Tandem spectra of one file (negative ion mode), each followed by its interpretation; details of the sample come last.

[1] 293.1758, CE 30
50.4426 [37]
53.8052 [32]
100.4678 [34]
193.1607 [100] <C13H21O->
249.1866 [70] <C16H25O2- (loss of CO2)>
293.1745 [84] <C17H25O4- precursor>
-> C17H25O4-; most likely C17H26O4 as [M-H]-. No structure assigned. A better scan would help confirm this. (p = 0.78). RT 11.5 min.

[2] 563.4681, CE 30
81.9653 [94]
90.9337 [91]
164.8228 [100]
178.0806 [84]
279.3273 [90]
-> Ion formula probably C35H63O5-. A better scan would help confirm this. Some main peaks are unassigned, so the spectrum may be mixed. RT 11.5 min.

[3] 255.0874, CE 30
58.0425 [84]
138.0605 [66]
173.0459 [91] <C7H9O5- (loss of C5H6O)>
191.9869 [78]
255.0873 [100] <C12H15O6- precursor>
-> Ion formula probably C12H15O6-. A better scan would help confirm this. (p = 0.86) The spectrum may be mixed. RT 11.5 min.

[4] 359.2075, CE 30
59.0138 [100] <C2H3O2->
87.0087 [16] <C3H3O3->
113.0615 [12] <C6H9O2->
181.5461 [11]
194.6445 [12]
197.4395 [10]
-> Ion formula C18H31O7-; adduct and structure open. (p = 0.98) The spectrum may be mixed. RT 11.5 min.

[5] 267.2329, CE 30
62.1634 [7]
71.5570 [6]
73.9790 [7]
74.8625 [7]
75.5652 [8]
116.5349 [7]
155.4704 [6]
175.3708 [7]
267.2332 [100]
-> Ion formula probably C17H31O2-. This ion alone may not settle the call. RT 11.5 min.

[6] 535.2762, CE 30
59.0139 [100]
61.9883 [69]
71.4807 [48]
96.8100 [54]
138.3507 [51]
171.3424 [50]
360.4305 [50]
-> Ion formula probably C25H43O12-. This ion alone may not settle the call. Some main peaks are unassigned, so the spectrum may be mixed. RT 11.5 min.

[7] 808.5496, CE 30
127.0783 [6]
129.9206 [5]
162.9942 [5]
203.7729 [5]
257.2282 [21] <C19H29->
269.2493 [8] <C17H33O2->
277.2180 [23] <C18H29O2->
287.9795 [5]
301.2178 [100] <C20H29O2->
333.7323 [7]
524.3339 [13]
665.6671 [5]
808.5436 [34] <C45H79NO9P- precursor>
-> Ion formula probably C45H79NO9P-. (p = 0.82). RT 11.5 min.

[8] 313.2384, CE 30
56.0431 [18]
59.0138 [100] <C2H3O2->
73.0297 [17] <C3H5O2->
87.0087 [24] <C3H3O3->
91.0221 [27]
107.8997 [16]
175.8199 [16]
313.2386 [71] <C18H33O4- precursor>
-> Ion formula probably C18H33O4-. (p = 0.57) The spectrum may be mixed. RT 11.5 min.

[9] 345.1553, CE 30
56.9589 [14]
57.0346 [16] <C3H5O->
59.0138 [100] <C2H3O2->
87.0087 [22] <C3H3O3->
258.1535 [11]
345.1541 [32] <C16H25O8- precursor>
-> Ion formula probably C16H25O8-. (p = 0.89). RT 11.5 min.

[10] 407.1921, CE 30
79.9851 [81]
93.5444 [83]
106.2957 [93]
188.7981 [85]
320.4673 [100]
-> Ion formula probably C18H31O10-. A better scan would help confirm this. Some main peaks are unassigned, so the spectrum may be mixed. RT 11.5 min.

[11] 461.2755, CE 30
59.0138 [100] <C2H3O2->
87.0093 [20] <C3H3O3->
113.0611 [46] <C6H9O2->
120.9728 [16]
387.3215 [17]
407.1302 [15]
-> Ion formula probably C23H41O9-. This ion alone may not settle the call. (p = 0.66) The spectrum may be mixed. RT 11.5 min.

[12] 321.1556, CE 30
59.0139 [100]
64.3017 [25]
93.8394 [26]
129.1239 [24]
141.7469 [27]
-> Ion formula C14H25O8-; adduct and structure open. A better scan would help confirm this. Some main peaks are unassigned, so the spectrum may be mixed. RT 11.5 min.

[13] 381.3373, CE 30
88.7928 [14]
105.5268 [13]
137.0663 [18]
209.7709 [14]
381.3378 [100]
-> Ion formula probably C24H45O3-. A better scan would help confirm this. The spectrum may be mixed. RT 11.5 min.

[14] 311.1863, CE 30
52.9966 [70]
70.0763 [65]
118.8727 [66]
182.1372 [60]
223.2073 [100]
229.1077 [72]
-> Ion formula probably C17H27O5-. The spectrum may be mixed. RT 11.5 min.

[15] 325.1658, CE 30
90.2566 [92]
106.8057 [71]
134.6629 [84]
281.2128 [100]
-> Ion formula probably C17H25O6-. This ion alone may not settle the call. The spectrum may be mixed. RT 11.5 min.

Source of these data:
Sample origin: Caenorhabditis elegans
MS platform: Thermo Orbitrap ID-X Tribrid
Time: day 1 adult
Material: whole worms (day 1 adults)
Medium: NGM plates with OP50, 51 mM NaCl
Method: negative mode lipidomics, C18
Genotype: osm-8(dr170) mutant
Run details: sample source: C.Elegans tissue
Title: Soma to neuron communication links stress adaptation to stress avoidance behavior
